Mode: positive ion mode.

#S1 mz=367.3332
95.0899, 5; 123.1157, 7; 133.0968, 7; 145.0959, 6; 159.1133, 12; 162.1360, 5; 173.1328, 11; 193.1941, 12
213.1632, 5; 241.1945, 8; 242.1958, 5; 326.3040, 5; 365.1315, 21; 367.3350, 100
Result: The ion is C27H43+. This scan alone may not settle the call. Eluted at 480 s.

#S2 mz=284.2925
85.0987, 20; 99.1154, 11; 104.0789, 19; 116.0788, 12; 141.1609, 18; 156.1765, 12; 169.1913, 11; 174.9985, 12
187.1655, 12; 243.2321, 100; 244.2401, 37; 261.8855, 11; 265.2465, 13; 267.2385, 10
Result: The ion is C18H38NO+. This scan alone may not settle the call. Some main peaks are unassigned, so the spectrum may be mixed. Eluted at 483 s.

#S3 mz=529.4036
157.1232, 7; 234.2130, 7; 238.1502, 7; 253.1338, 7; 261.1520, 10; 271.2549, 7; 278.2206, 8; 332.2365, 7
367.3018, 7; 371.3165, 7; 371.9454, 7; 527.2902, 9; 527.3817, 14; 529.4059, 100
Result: Tentative composition C28H58NaO7+. This ion alone may not settle the call. Eluted at 483 s.

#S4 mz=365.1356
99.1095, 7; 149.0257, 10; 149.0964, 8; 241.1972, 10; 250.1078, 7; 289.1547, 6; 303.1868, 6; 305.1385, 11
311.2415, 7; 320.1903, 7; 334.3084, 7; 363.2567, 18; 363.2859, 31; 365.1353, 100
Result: Tentative composition C20H22NaO5+. This scan alone may not settle the call. Eluted at 484 s.

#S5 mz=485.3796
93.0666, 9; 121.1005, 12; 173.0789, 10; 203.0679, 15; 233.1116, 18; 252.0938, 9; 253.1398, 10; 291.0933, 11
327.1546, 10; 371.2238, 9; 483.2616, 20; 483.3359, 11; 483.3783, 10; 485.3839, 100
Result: Tentative composition C26H54NaO6+. This ion alone may not settle the call. Eluted at 485 s.

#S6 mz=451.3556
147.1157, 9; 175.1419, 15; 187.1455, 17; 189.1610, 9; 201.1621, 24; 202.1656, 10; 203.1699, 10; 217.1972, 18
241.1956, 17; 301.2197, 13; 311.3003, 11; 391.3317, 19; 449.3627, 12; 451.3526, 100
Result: The ion is C31H47O2+. Eluted at 485 s.

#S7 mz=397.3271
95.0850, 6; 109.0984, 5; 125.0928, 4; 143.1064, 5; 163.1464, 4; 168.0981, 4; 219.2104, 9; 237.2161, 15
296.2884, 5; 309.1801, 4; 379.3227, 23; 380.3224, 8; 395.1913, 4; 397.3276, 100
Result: The ion is C24H45O4+. This scan alone may not settle the call. Eluted at 485 s.

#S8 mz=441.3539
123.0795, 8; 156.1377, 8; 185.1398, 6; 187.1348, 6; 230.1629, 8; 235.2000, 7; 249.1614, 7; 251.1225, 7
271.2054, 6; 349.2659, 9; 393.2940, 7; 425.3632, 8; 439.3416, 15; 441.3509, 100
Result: Tentative composition C24H50NaO5+. This ion alone may not settle the call. Eluted at 486 s.

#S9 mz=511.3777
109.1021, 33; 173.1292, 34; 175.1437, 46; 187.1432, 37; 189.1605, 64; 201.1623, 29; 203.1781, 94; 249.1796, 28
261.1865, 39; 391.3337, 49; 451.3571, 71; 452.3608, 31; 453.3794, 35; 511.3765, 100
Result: The ion is C33H51O4+. Some main peaks are unassigned, so the spectrum may be mixed. Eluted at 486 s.

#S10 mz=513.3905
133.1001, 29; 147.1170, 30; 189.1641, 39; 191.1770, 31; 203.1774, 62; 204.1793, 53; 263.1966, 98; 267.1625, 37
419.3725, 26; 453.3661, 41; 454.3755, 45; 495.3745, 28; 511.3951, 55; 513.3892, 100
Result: The ion is C33H53O4+. This scan alone may not settle the call. Some main peaks are unassigned, so the spectrum may be mixed. Eluted at 488 s.

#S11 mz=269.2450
95.0833, 10; 97.1008, 8 = C7H13+; 111.1154, 6 = C8H15+; 121.1016, 6 = C9H13+; 125.1309, 6 = C9H17+; 135.1155, 9 = C10H15+; 185.1490, 7; 205.1969, 13
219.2109, 31 = C16H27+ (CH6O2 lost); 223.2071, 10 = C15H27O+ (C2H6O lost); 224.2093, 7; 237.2225, 50 = C16H29O+ (CH4O lost); 238.2213, 9; 269.2470, 100 = C17H33O2+ precursor
Result: A weak lead: FA 16:1 methyl ester, C17H32O2, [M+H]+. Confidence 0.59. Eluted at 488 s.

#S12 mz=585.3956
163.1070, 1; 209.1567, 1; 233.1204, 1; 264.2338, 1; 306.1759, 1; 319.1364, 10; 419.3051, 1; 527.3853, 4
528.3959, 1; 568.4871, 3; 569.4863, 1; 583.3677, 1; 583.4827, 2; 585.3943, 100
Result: The ion is C30H58NaO9+. This scan alone may not settle the call. Eluted at 489 s.

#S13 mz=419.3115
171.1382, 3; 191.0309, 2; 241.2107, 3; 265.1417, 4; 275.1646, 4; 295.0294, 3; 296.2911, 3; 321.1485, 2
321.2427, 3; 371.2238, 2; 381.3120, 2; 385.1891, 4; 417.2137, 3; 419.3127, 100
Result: Tentative composition C24H44NaO4+. This scan alone may not settle the call. Eluted at 489 s.

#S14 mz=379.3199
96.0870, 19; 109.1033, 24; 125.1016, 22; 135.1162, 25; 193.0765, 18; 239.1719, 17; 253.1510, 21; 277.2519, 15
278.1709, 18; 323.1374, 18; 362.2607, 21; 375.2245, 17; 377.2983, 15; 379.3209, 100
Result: Tentative composition C24H43O3+. This ion alone may not settle the call. Eluted at 489 s.

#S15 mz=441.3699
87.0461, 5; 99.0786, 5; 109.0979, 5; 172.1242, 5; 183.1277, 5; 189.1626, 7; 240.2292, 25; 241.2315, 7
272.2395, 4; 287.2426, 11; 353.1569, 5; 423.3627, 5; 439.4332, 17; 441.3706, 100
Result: Tentative composition C30H49O2+. This scan alone may not settle the call. Eluted at 490 s.

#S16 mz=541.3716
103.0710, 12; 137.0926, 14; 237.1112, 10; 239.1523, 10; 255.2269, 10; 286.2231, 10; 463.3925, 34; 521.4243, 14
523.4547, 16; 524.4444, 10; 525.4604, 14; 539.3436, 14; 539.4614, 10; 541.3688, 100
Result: Tentative composition C28H54NaO8+. This scan alone may not settle the call. Some main peaks are unassigned, so the spectrum may be mixed. Eluted at 490 s.

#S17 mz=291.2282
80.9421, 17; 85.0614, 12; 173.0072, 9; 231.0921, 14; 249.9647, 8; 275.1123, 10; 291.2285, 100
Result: Tentative composition C17H32NaO2+. This ion alone may not settle the call. Eluted at 491 s.

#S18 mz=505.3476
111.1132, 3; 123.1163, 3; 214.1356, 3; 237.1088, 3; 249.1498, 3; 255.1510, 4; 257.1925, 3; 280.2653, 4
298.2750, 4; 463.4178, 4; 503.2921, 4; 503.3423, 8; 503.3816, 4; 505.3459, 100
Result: Fragments with one fitting formula: 123.1163 C9H15+. No formula scored well. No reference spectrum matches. Eluted at 492 s.

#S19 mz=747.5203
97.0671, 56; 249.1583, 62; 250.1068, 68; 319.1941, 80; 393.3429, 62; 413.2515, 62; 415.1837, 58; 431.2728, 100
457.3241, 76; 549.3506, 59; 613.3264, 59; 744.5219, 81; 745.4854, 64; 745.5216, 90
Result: Tentative composition C38H76NaO12+. This scan alone may not settle the call. Eluted at 492 s.

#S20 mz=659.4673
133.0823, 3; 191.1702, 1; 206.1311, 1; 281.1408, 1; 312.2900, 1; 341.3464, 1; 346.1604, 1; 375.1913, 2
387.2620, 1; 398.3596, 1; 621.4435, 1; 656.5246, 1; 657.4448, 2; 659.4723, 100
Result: Tentative composition C34H68NaO10+. This ion alone may not settle the call. Eluted at 493 s.

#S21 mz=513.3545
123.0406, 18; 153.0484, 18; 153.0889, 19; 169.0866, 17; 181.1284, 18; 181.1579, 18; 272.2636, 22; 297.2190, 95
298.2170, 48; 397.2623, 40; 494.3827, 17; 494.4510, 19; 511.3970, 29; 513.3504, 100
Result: No formula scored well. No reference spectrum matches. Eluted at 493 s.

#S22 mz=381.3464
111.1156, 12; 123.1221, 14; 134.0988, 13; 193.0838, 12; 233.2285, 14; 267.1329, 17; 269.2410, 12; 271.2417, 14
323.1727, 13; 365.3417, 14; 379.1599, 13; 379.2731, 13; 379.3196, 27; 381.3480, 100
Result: Fragments with one fitting formula: 111.1156 C8H15+. No formula scored well. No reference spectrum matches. Eluted at 493 s.

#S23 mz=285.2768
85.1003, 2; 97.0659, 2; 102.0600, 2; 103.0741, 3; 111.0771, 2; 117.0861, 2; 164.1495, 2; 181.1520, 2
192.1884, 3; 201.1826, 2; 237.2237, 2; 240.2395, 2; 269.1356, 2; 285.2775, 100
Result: Tentative composition C18H37O2+. Eluted at 494 s.

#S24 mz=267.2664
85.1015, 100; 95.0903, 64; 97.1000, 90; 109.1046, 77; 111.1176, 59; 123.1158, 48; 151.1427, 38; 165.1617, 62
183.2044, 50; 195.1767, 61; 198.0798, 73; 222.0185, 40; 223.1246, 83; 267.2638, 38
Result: Tentative composition C18H35O+. Eluted at 496 s.

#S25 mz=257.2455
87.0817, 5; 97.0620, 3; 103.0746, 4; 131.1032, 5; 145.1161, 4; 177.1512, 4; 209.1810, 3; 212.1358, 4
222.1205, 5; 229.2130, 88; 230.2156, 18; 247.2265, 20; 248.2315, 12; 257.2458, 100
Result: The ion is C16H33O2+. This scan alone may not settle the call. Some main peaks are unassigned, so the spectrum may be mixed. Eluted at 498 s.

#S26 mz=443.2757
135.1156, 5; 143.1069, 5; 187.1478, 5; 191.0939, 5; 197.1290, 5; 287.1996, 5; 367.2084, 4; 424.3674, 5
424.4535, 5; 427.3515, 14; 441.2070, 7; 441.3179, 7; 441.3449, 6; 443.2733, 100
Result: Tentative composition C25H40NaO5+. This ion alone may not settle the call. Eluted at 499 s.

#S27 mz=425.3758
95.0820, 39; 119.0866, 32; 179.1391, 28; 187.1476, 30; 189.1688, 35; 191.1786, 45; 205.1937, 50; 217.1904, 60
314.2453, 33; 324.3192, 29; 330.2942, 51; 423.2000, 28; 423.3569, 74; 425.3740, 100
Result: Tentative composition C30H49O+. Eluted at 501 s.

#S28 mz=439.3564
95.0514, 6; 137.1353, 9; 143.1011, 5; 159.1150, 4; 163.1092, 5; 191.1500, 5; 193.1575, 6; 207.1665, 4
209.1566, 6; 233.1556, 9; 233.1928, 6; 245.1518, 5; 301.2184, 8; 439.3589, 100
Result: Tentative composition C30H47O2+. Eluted at 501 s.

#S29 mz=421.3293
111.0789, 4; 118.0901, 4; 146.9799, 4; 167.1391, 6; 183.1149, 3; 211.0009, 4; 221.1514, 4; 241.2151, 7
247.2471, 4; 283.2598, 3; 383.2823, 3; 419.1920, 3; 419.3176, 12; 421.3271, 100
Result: Tentative composition C26H45O4+. Eluted at 501 s.

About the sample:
Species: Homo sapiens
MS platform: maXis
Preparation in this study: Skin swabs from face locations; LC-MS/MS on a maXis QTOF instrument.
Time: day 1, 0 hours after first use
Treatment: Colgate facial cleanser
Material: facial skin swab
Data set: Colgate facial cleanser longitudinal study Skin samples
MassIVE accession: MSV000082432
